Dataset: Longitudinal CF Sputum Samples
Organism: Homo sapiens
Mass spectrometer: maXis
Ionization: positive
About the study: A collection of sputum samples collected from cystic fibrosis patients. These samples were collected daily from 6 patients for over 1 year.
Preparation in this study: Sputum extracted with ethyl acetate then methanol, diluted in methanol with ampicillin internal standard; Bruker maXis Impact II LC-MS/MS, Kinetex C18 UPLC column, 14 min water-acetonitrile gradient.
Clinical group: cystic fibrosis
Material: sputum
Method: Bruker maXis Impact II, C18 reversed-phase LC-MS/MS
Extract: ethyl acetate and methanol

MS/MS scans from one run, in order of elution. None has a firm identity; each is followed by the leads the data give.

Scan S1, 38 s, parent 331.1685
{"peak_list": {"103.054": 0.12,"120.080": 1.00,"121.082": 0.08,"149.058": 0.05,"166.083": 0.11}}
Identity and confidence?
Ion formula probably C14H24N3O6+. The selected precursor is its M+1 isotope peak.

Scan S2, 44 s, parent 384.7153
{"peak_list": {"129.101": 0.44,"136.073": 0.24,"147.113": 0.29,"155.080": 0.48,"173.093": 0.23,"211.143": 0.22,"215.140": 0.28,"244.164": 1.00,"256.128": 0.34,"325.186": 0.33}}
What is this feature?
Small ions: 129.101 C6H13N2O+.

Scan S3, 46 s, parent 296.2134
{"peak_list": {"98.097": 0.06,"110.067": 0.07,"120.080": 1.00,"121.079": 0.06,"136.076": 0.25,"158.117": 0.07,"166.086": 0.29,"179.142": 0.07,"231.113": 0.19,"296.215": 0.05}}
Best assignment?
Small ions: 120.080 C8H10N+.

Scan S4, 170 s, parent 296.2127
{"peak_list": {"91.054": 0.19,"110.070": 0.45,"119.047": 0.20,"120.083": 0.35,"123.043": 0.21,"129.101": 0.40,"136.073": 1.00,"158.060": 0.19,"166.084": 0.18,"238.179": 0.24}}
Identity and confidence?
Small ions: 91.054 C7H7+.

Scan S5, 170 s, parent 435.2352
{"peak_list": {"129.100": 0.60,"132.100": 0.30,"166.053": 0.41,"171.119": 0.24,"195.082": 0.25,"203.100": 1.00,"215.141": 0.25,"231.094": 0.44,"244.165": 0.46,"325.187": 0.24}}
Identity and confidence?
Not annotated.

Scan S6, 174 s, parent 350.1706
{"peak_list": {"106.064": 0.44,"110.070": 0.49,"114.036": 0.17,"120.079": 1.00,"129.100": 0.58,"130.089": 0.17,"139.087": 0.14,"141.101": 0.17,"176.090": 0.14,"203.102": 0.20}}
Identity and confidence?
Small ions: 141.101 C7H13N2O+, 110.070 C5H8N3+, 106.064 C7H8N+.

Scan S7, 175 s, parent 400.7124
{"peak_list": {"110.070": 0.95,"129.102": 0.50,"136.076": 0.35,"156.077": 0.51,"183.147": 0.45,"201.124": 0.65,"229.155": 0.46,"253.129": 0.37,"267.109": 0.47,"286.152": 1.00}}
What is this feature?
Small ions: 129.102 C6H13N2O+.

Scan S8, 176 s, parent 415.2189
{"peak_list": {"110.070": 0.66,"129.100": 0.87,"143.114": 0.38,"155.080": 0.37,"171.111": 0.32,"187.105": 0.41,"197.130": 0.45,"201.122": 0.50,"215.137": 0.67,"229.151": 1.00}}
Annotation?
Unassigned.

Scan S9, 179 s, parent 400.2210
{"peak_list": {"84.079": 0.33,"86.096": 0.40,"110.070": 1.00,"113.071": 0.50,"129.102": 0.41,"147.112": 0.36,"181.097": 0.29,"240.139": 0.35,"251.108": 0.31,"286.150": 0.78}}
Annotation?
Small ions: 147.112 C6H15N2O2+, 129.102 C6H13N2O+, 113.071 C5H9N2O+, 86.096 C5H12N+.

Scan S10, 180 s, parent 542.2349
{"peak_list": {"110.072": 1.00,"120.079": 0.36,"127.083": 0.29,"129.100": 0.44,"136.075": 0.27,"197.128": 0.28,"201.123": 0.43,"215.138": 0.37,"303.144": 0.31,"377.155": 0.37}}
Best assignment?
Small ions: 136.075 C8H10NO+.

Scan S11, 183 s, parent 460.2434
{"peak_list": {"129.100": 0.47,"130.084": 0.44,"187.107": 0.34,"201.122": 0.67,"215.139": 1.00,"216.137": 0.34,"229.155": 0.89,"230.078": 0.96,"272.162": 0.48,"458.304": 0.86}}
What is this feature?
No annotation.

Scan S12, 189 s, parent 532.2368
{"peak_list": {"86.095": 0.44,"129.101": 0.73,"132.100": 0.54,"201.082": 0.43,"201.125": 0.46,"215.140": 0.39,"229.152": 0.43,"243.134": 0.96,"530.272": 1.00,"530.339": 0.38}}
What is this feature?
Not annotated.

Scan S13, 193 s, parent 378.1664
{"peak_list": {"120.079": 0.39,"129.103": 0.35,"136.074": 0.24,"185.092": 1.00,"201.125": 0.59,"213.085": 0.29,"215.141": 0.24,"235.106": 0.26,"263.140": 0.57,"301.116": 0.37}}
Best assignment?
Small ions: 120.079 C8H10N+.

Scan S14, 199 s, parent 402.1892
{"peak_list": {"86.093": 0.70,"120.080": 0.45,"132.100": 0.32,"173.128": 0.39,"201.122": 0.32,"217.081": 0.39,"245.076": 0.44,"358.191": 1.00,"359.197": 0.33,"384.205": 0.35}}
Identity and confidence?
Small ions: 173.128 C8H17N2O2+, 120.080 C8H10N+.

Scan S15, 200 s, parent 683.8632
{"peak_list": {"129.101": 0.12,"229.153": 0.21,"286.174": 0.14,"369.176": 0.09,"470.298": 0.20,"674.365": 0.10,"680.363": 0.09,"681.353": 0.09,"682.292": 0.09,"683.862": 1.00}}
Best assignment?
Small ions: 129.101 C6H13N2O+.

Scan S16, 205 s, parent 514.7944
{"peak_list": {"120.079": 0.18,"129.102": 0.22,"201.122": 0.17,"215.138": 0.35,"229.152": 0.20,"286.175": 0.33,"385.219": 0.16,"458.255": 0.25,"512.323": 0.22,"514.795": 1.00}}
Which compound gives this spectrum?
No confident match or formula.

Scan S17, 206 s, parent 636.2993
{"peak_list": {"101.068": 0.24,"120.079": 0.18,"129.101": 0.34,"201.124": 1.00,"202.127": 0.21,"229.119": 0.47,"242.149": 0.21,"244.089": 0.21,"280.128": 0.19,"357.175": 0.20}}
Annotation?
Small ions: 129.101 C6H13N2O+, 120.079 C8H10N+.

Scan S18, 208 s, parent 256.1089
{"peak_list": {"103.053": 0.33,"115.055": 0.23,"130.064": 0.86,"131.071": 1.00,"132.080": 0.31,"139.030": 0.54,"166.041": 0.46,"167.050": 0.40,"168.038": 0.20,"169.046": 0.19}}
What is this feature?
Likely Radafaxine, CC1NC(C)(C)COC1(O)c1cccc(Cl)c1 (C13H18ClNO2, [M+H]+). Class: Oxazinanes.
Assigned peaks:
  167.050 C9H10ClN+•
  166.041 C9H9ClN+ loss of C4H10O2
  139.030 C8H8Cl+
  132.080 C9H10N+
  131.071 C9H9N+•
  130.064 C9H8N+
  103.053 C8H7+
Structure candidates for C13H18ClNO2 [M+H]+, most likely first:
  0.72 Radafaxine, CC1NC(C)(C)COC1(O)c1cccc(Cl)c1
  0.12 hydroxybupropion, CC(NC(C)(C)CO)C(=O)c1cccc(Cl)c1
  0.04 2-(4-chlorophenyl)-3,5,5-trimethylmorpholin-2-ol, CC1NC(C)(C)COC1(O)c1ccc(Cl)cc1
  0.12 other

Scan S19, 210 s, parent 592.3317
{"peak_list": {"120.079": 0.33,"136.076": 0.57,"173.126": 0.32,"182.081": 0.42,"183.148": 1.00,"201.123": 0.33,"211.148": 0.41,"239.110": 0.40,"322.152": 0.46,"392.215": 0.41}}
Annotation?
Tentatively CC(C)CC(N)C(=O)NC(Cc1ccc(O)cc1)C(=O)N1CCCC1C(=O)NC(CC(C)C)C(=O)NC(CO)C(=O)O or a related isomer (C29H45N5O8, [M+H]+). Class: Polypeptides. This scan alone may not settle the call.
Assigned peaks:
  392.215 C20H30N3O5+
  322.152 C16H22N2O5+•
  201.123 C9H17N2O3+
  183.148 C10H19N2O+
  182.081 C9H12NO3+
  136.076 C8H10NO+

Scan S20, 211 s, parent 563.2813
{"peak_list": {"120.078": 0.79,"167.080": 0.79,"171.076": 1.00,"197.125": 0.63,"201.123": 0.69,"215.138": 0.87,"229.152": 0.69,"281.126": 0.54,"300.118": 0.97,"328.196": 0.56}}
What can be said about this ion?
Small ions: 171.076 C7H11N2O3+.

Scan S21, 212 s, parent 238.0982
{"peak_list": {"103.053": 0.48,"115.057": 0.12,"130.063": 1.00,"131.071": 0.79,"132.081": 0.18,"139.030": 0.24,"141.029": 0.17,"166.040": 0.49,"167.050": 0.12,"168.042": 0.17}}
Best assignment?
Ion formula probably C13H17ClNO+. This ion alone may not settle the call.
Assigned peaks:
  166.040 C9H9ClN+ loss of C4H8O
  139.030 C8H8Cl+ loss of C5H9NO
  131.071 C9H9N+•
  103.053 C8H7+

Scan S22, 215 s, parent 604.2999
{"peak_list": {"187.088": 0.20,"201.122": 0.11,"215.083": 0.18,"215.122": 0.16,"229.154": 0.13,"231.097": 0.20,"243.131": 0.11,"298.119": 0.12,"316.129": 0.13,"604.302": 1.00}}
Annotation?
Unknown.

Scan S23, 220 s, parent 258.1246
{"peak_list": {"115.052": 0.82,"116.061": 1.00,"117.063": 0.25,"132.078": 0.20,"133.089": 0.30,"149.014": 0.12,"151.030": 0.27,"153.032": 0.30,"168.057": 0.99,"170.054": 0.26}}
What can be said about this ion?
Tentatively CC(NC(C)(C)CO)C(O)c1cccc(Cl)c1 (C13H20ClNO2, [M+H]+). Class: Benzene and substituted derivatives. This scan alone may not settle the call.
Assigned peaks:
  168.057 C9H11ClN+ loss of C4H10O2
  153.032 C8H8ClN+•
  116.061 C9H8+•
Structure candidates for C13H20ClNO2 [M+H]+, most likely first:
  0.51 CC(NC(C)(C)CO)C(O)c1cccc(Cl)c1
  0.03 COCC(C)OC(c1cccc(Cl)c1)C(C)N
  0.03 CC(NC(C)(C)CO)C(O)c1ccc(Cl)cc1
  0.43 other

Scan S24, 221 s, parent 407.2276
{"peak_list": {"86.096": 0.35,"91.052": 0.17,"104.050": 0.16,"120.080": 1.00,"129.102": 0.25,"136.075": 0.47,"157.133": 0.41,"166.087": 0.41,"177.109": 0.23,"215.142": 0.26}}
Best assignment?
Ion formula probably C20H31N4O5+.
Assigned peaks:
  215.142 C15H19O+
  157.133 C8H17N2O+
  136.075 C8H10NO+
  129.102 C6H13N2O+
  120.080 C8H10N+
  86.096 C5H12N+

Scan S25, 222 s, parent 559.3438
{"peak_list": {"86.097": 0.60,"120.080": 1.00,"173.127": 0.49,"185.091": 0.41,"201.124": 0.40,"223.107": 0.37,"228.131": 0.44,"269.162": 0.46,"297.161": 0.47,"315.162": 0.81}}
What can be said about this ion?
Ion formula probably C25H47N6O8+.
Assigned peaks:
  269.162 C15H19N5+•
  228.131 C8H16N6O2+•
  223.107 C11H15N2O3+
  185.091 C8H13N2O3+
  173.127 C8H17N2O2+
  120.080 C8H10N+

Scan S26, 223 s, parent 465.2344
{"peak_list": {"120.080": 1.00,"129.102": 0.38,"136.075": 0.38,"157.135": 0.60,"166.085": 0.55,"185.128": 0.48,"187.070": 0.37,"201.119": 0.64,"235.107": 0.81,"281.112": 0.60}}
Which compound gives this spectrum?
Likely formula C22H32N4O7 ([M+H]+, ion C22H33N4O7+). This scan alone may not settle the call.
Assigned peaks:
  281.112 C13H17N2O5+
  235.107 C12H15N2O3+
  187.070 C7H11N2O4+
  185.128 C9H17N2O2+
  166.085 C9H12NO2+
  136.075 C8H10NO+
  129.102 C6H13N2O+
  120.080 C8H10N+
Structure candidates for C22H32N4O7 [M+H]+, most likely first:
  0.11 CC(C)CC(NC(=O)C(C)N)C(=O)NC(CC(=O)O)C(=O)NC(Cc1ccccc1)C(=O)O (in silico)
  0.03 CCC(C)C(NC(=O)C(C)N)C(=O)NC(CC(=O)O)C(=O)NC(Cc1ccccc1)C(=O)O (in silico)
  0.86 other

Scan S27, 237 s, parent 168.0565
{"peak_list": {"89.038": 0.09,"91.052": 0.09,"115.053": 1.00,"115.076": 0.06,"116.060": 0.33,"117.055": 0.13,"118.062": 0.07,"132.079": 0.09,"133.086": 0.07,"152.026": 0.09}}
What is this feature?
Ion formula probably C9H11ClN+. This scan alone may not settle the call. Much of the strong signal is not assigned to this ion.

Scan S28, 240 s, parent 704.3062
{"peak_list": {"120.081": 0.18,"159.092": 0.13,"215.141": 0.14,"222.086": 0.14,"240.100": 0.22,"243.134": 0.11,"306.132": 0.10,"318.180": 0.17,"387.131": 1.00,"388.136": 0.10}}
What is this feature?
Tentative formulas, best first: C39H45F2N3O5P+ (score 0.50, explains 100%). The first would be C39H44F2N3O5P as [M+H]+. Assuming C39H45F2N3O5P+: peaks explained: 240.100 C15H14NO2+, 215.141 C15H19O+.

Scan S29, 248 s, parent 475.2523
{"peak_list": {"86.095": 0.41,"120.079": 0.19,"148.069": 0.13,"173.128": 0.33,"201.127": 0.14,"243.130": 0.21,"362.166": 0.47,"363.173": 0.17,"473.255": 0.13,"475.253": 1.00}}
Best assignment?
Not annotated.

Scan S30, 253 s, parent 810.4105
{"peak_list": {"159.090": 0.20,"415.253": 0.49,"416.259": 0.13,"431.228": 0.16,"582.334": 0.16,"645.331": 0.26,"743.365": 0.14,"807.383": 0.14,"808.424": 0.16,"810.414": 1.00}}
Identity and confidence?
Small ions: 159.090 C10H11N2+.
